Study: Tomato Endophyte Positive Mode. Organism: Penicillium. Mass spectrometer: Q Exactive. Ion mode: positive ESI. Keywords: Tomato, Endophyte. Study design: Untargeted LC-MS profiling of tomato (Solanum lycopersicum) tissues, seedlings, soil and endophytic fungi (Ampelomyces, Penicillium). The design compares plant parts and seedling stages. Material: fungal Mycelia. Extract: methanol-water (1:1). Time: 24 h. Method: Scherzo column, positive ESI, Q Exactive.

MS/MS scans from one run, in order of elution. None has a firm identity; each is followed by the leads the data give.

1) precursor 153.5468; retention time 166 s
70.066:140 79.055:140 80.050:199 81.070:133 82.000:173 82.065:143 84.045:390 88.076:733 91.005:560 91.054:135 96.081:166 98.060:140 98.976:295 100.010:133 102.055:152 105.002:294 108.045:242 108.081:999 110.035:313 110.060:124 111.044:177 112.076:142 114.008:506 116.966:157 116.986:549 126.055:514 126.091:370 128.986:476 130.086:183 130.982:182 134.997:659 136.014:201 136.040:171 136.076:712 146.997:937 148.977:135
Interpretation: Unknown.

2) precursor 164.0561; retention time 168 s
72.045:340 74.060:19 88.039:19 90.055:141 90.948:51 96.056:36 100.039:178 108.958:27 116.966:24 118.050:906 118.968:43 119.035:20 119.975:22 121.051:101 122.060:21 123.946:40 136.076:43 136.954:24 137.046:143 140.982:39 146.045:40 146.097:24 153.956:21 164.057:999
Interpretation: Best ion formula, uncertain: C6H6N5O+. This spectrum alone may not be enough to confirm it.

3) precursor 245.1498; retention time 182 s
70.066:58[C4H8N+] 84.081:20 86.060:213[C4H8NO+] 86.097:518[C5H12N+] 116.071:43[C5H10NO2+] 132.066:999[C5H10NO3+] 245.150:119[precursor]
Interpretation: [M+H]+ of C11H20N2O4; probably CC(C)CC(N)C(=O)N1CC(O)CC1C(=O)O or a near isomer. Class: Carboxylic acids and derivatives. Estimated probability 0.70.
Candidates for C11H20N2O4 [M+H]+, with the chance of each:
CC(C)CC(N)C(=O)N1CC(O)CC1C(=O)O (70%)
isoleucyl-hydroxyproline, CCC(C)C(N)C(=O)N1CC(O)CC1C(=O)O (13%)
none of these (17%)

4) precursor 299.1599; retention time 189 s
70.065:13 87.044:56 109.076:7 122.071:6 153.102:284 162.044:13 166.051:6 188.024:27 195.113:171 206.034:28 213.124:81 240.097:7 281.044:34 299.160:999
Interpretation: Precursor loses C6H10O4 to 153.102. Fragments with one fitting formula: 153.102 C8H13N2O+, 87.044 C4H7O2+. Formula candidates: C14H23N2O5+ (68% of fragment height).

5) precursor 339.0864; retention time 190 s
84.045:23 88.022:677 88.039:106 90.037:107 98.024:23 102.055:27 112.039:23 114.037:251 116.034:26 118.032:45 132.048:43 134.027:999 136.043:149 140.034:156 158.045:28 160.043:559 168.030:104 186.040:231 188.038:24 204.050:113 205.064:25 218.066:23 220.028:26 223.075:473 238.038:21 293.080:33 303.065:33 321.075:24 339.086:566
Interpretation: Formula candidates: C11H19N2O8S+ (100% of fragment height). Top candidate: [M+H]+ of C11H18N2O8S. Assuming C11H19N2O8S+: assigned ions: 223.075 C7H15N2O4S+, 204.050 C7H10NO6+, 186.040 C7H8NO5+, 168.030 C7H6NO4+, 160.043 C6H10NO2S+, 140.034 C6H6NO3+, 136.043 C4H10NO2S+, 134.027 C4H8NO2S+, 132.048 C5H10NOS+, 118.032 C4H8NOS+, 114.037 C5H8NS+, 90.037 C3H8NS+, 88.039 C3H6NO2+, 88.022 C3H6NS+.

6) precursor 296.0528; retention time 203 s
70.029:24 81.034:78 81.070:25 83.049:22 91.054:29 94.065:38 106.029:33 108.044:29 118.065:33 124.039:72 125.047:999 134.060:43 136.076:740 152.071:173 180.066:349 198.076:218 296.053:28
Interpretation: Best ion formula, uncertain: C14H11NNaO5+. This ion alone may not settle the call.

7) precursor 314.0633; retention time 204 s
70.065:417[C4H8N+] 72.081:52[C4H10N+] 81.034:96[C5H5O+] 94.065:39 95.060:90 97.029:47[C5H5O2+] 97.076:36 98.060:40[C5H8NO+] 108.044:42[C6H6NO+] 109.029:100[C6H5O2+] 110.060:40[C6H8NO+] 112.076:38 112.087:118 114.103:61 115.087:259 116.071:415[C5H10NO2+] 124.040:92[C6H6NO2+] 124.076:42[C7H10NO+] 125.047:999[C6H7NO2+•] 130.098:47 134.060:69[C8H8NO+] 136.076:865[C8H10NO+] 139.087:52 152.071:298[C8H10NO2+] 157.097:170 158.081:35 180.066:646 182.094:38 198.076:439 199.119:309 217.130:249 227.936:62 255.137:37 268.058:44[C8H15NO7P+ loss of CH2O2] 296.051:174 314.063:47[precursor]
Interpretation: Best ion formula, uncertain: C9H17NO9P+. This ion alone may not settle the call. Estimated probability 0.89.

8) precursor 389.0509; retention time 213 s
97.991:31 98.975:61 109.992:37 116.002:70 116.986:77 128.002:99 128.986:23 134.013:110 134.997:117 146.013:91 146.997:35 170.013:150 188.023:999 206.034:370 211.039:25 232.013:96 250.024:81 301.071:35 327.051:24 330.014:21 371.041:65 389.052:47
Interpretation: Formula candidates: C16H13ClF3N2O4+ (100% of fragment height).

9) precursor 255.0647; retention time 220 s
70.065:33 84.045:702[C4H6NO+] 85.029:37 87.044:31 108.012:137[C2H6NO2S+] 112.087:45 126.022:999[C2H8NO3S+] 130.050:373[C5H8NO3+ (*C(=O)CCC(N)C(=O)O)] 158.093:28 164.038:196[C5H10NO3S+ loss of C2H5NO3] 169.097:39 192.033:574[C6H10NO4S+ loss of CH5NO2] 211.108:23 238.038:512[C7H12NO6S+ loss of NH3] 255.065:307[precursor]
Interpretation: [M+H]+ of C7H14N2O6S, probably Glutaurine, NC(CCC(=O)NCCS(=O)(=O)O)C(=O)O. Class: Carboxylic acids and derivatives. Estimated probability 0.81.
Candidates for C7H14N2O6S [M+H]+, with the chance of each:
Glutaurine, NC(CCC(=O)NCCS(=O)(=O)O)C(=O)O (81%)
none of these (19%)

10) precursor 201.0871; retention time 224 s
70.065:295[C4H8N+] 97.076:38 98.060:30 111.092:21 115.087:999[C5H11N2O+ loss of C3H2O3] 141.066:48[C6H9N2O2+ loss of C2H4O2] 165.066:24 183.077:343[C8H11N2O3+ loss of H2O] 201.087:118[precursor]
Interpretation: [M+H]+ of C8H12N2O4; best candidate, uncertain: 3-oxo-3-[(2-oxopiperidin-3-yl)amino]propanoic acid, O=C(O)CC(=O)NC1CCCNC1=O. Class: Carboxylic acids and derivatives. Estimated probability 0.54.
Candidates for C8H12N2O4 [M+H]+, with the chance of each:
3-oxo-3-[(2-oxopiperidin-3-yl)amino]propanoic acid, O=C(O)CC(=O)NC1CCCNC1=O (54%)
none of these (46%)

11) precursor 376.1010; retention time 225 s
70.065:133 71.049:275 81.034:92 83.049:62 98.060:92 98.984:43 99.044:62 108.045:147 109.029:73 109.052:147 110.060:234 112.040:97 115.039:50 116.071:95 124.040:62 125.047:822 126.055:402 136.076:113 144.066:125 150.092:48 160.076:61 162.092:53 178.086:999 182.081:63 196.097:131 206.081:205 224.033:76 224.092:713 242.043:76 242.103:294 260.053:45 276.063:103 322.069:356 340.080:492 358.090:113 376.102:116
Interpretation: Precursor loses H2O to 358.090, 2 H2O to 340.080, 3 H2O to 322.069. Fragments with one fitting formula: 144.066 C6H10NO3+, 136.076 C8H10NO+, 126.055 C6H8NO2+, 124.040 C6H6NO2+, 116.071 C5H10NO2+, 115.039 C5H7O3+, 112.040 C5H6NO2+, 110.060 C6H8NO+, 109.029 C6H5O2+, 108.045 C6H6NO+, 99.044 C5H7O2+, 98.060 C5H8NO+, 83.049 C5H7O+, 81.034 C5H5O+, 71.049 C4H7O+, 70.065 C4H8N+. Formula candidates: C16H19NNaO8+ (100% of fragment height).

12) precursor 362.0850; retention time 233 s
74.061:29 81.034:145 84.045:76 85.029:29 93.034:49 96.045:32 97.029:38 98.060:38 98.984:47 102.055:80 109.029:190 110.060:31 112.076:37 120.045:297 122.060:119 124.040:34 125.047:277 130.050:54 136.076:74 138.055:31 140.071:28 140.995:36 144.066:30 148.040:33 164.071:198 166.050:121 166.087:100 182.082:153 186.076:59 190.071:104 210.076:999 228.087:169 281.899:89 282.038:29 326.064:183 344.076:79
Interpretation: Precursor loses 2 H2O to 326.064. Formula candidates: C15H17NNaO8+ (96% of fragment height). Top candidate: [M+Na]+ of C15H17NO8. Assuming C15H17NNaO8+: peaks explained: 344.076 C15H15NNaO7+, 228.087 C10H14NO5+, 210.076 C10H12NO4+, 190.071 C7H12NO5+, 186.076 C8H12NO4+, 182.082 C9H12NO3+, 166.087 C9H12NO2+, 166.050 C8H8NO3+, 164.071 C9H10NO2+, 136.076 C8H10NO+, 130.050 C5H8NO3+, 122.060 C7H8NO+, 120.045 C7H6NO+, 109.029 C6H5O2+, 102.055 C4H8NO2+, 93.034 C6H5O+, 84.045 C4H6NO+, 81.034 C5H5O+.

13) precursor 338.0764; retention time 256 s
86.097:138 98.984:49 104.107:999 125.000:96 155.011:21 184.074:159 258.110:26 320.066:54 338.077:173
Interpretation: Formula candidates: C13H18NNaO6P+ (96% of fragment height). Top candidate: [M+Na]+ of C13H18NO6P. Assuming C13H18NNaO6P+: fragment formulas: 320.066 C13H16NNaO5P+, 104.107 C5H14NO+, 86.097 C5H12N+.

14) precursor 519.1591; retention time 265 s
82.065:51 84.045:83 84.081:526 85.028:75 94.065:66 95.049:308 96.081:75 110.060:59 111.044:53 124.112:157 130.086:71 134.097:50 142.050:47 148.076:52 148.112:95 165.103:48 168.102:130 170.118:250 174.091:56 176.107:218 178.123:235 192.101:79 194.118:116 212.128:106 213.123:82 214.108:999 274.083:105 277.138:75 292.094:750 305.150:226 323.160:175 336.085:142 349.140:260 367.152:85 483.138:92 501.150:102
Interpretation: Precursor loses H2O to 501.150. Formula candidates: C17H32N2O14P+ (100% of fragment height); C22H28N2NaO11+ (100% of fragment height). Top candidate: [M+H]+ of C17H31N2O14P. Assuming C17H32N2O14P+: peaks explained: 501.150 C17H30N2O13P+, 483.138 C17H28N2O12P+, 367.152 C15H28O8P+, 349.140 C15H26O7P+, 336.085 C12H19NO8P+, 323.160 C16H23N2O5+, 305.150 C16H21N2O4+, 292.094 C11H19NO6P+, 274.083 C11H17NO5P+, 214.108 C10H16NO4+, 213.123 C10H17N2O3+, 212.128 C11H18NO3+, 194.118 C11H16NO2+, 192.101 C11H14NO2+, 178.123 C11H16NO+, 176.107 C11H14NO+, 174.091 C11H12NO+, 170.118 C9H16NO2+, 168.102 C9H14NO2+, 165.103 C9H13N2O+, 148.112 C10H14N+, 148.076 C9H10NO+, 142.050 C6H8NO3+, 134.097 C9H12N+, 130.086 C6H12NO2+, 124.112 C8H14N+, 111.044 C6H7O2+, 110.060 C6H8NO+, 96.081 C6H10N+, 95.049 C6H7O+, 94.065 C6H8N+, 85.028 C4H5O2+, 84.081 C5H10N+, 84.045 C4H6NO+, 82.065 C5H8N+.

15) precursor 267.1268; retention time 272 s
81.045:168[C4H5N2+] 93.045:37 107.060:24 108.045:22 110.072:25 114.037:51[C5H8NS+] 117.037:25 121.076:26 122.071:223[C6H8N3+] 123.079:958[C6H9N3+•] 124.087:999[C6H10N3+] 137.108:20 144.048:56[C6H10NOS+] 145.056:118 149.107:20 151.098:408[C7H11N4+] 177.101:33 181.097:25 205.101:22 205.119:27 221.129:29 238.101:178[C11H16N3OS+ loss of CH3N] 250.101:47[C12H16N3OS+ loss of NH3] 267.129:987[precursor]
Interpretation: Best ion formula, uncertain: C12H19N4OS+. Estimated probability 0.83.

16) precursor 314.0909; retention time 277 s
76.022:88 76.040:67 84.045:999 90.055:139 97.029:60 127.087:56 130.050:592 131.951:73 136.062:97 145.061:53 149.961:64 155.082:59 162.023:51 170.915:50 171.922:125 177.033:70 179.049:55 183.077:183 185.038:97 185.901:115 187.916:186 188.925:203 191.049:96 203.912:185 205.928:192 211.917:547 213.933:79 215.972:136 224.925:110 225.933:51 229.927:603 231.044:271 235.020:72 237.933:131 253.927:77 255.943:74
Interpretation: Fragments with one fitting formula: 155.082 C7H11N2O2+, 145.061 C5H9N2O3+, 136.062 C5H6N5+, 130.050 C5H8NO3+, 127.087 C6H11N2O+, 97.029 C5H5O2+, 90.055 C3H8NO2+, 84.045 C4H6NO+, 76.040 C2H6NO2+. Often a marker: 84.045 (glutamate or glutamine fragment); isomers are possible.
